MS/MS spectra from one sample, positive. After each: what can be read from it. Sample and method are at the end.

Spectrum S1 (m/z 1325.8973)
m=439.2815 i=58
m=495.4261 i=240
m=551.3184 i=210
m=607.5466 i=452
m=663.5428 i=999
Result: Tentative composition C84H127O8P2+. Another ion of the same compound would help confirm this. Some main peaks are unassigned, so the spectrum may be mixed. Elutes at 58.4 min.

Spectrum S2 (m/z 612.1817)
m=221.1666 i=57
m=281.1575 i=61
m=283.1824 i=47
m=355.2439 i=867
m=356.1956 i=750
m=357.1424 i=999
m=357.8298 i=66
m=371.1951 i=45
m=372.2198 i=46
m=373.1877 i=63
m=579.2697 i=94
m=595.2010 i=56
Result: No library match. Ranked ion formulas (unconfirmed): C27H35NO13P+ 0.30. Elutes at 58.0 min.

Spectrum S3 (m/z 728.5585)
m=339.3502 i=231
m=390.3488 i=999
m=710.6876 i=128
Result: Ion C41H79NO7P+, likely [M+H]+ of C41H78NO7P; structure open. Likely class: Glycerophospholipids. This scan alone may not settle the call. (p = 0.93). Elutes at 58.0 min.

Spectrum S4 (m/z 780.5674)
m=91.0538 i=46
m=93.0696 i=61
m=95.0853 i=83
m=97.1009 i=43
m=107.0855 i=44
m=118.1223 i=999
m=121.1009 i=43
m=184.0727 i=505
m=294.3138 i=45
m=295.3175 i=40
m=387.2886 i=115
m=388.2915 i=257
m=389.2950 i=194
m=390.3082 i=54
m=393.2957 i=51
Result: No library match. No formula scored well. Small ions: 118.1223 C6H16NO+, 95.0853 C7H11+, 93.0696 C7H9+. Elutes at 58.3 min.

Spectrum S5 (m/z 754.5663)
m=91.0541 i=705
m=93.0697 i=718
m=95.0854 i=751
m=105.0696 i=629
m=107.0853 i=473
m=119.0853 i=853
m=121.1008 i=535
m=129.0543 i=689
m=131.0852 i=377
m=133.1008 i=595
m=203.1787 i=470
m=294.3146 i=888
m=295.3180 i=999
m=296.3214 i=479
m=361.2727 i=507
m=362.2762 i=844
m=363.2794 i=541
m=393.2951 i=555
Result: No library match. No formula scored well. Small ions: 133.1008 C10H13+, 131.0852 C10H11+, 121.1008 C9H13+, 119.0853 C9H11+, 107.0853 C8H11+, 105.0696 C8H9+, 95.0854 C7H11+, 93.0697 C7H9+, 91.0541 C7H7+. Commonly read as 91.0541 (benzyl or tropylium), though other structures fit. Elutes at 58.2 min.

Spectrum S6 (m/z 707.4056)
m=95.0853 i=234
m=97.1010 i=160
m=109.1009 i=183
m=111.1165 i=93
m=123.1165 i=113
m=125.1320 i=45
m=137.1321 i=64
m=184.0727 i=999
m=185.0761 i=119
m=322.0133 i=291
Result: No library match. No formula scored well. Small ions: 137.1321 C10H17+, 123.1165 C9H15+, 111.1165 C8H15+, 109.1009 C8H13+, 97.1010 C7H13+, 95.0853 C7H11+. Elutes at 58.1 min.

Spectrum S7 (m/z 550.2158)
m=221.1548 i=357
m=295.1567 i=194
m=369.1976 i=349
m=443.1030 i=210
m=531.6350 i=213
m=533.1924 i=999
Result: Likely siloxane background ion. This scan alone may not settle the call. (p = 0.93). Elutes at 58.4 min.

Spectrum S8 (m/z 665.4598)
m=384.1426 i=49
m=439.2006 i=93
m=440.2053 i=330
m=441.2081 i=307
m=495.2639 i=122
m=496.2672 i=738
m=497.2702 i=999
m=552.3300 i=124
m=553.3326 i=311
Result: Tentative composition C42H64O4P+. The selected precursor is its M+2 isotope peak. Elutes at 58.2 min.

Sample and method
Source: Homo sapiens
MS platform: LTQ Orbitrap Velos
Study design: Lipidomics of primary human lung fibroblasts infected with recombinant MERS coronavirus (icMERS-CoV) or mock-infected, sampled over a 0 to 48 h time course. The design aims to capture host lipid responses to infection.
Sample: material: primary lung fibroblasts; time: 12 h; treatment: icMERS-CoV infection; method: lipidomics LC-MS/MS, HSST3 column, positive mode
Dataset: Primary human fibroblasts Lipidome response to an icMERS coronavirus (GNPS)
Tags: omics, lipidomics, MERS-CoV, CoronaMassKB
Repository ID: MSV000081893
